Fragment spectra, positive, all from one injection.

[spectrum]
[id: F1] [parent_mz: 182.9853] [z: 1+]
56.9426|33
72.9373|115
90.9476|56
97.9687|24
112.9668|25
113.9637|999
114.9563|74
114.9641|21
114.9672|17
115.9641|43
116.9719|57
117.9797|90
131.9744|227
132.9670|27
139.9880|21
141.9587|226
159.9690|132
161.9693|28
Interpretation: Likely inorganic or metal-containing ion. Observed at 503 s.

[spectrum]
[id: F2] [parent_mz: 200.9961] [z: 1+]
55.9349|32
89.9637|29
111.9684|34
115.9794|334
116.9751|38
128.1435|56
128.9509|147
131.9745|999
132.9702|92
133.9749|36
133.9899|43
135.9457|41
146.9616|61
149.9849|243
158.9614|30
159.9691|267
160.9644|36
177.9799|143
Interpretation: Likely inorganic or metal-containing ion. Observed at 504 s.

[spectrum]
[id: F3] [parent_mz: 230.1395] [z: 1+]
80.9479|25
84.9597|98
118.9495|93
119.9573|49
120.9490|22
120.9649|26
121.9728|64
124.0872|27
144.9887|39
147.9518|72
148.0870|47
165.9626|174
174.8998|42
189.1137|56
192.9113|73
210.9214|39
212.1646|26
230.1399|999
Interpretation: Ion formula probably C12H16N5+. A better scan would help confirm this. Observed at 504 s.

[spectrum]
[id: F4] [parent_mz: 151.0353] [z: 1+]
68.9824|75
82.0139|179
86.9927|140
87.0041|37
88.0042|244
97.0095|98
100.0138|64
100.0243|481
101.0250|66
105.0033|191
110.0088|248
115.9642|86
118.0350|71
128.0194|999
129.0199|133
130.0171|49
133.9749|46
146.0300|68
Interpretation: Likely magnesium adduct ion: MgC5H7N2O2+. Observed at 504 s.

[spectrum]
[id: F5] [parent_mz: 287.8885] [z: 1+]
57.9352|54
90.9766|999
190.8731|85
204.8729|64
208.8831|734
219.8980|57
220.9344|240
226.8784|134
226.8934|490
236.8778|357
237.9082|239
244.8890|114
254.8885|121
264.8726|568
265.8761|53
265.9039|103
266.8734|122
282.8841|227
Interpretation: Likely inorganic or metal-containing ion. Observed at 505 s.

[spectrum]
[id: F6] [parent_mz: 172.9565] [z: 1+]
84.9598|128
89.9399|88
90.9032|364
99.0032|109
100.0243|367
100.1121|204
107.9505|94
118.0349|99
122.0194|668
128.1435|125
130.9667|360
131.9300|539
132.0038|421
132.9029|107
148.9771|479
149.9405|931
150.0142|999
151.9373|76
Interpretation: Likely inorganic or metal-containing ion. Observed at 505 s.

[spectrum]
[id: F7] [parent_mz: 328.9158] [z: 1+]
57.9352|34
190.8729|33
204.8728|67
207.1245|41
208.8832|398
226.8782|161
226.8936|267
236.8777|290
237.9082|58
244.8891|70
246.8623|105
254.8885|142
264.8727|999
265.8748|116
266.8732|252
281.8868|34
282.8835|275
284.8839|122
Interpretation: Likely inorganic or metal-containing ion. Observed at 505 s.

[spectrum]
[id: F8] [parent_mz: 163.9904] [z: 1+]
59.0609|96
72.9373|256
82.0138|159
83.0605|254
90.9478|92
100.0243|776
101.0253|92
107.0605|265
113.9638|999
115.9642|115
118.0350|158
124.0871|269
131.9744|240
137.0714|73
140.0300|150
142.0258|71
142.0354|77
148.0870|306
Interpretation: Likely iron adduct ion: FeC5H6N3+. Observed at 506 s.

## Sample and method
This injection: blank injection
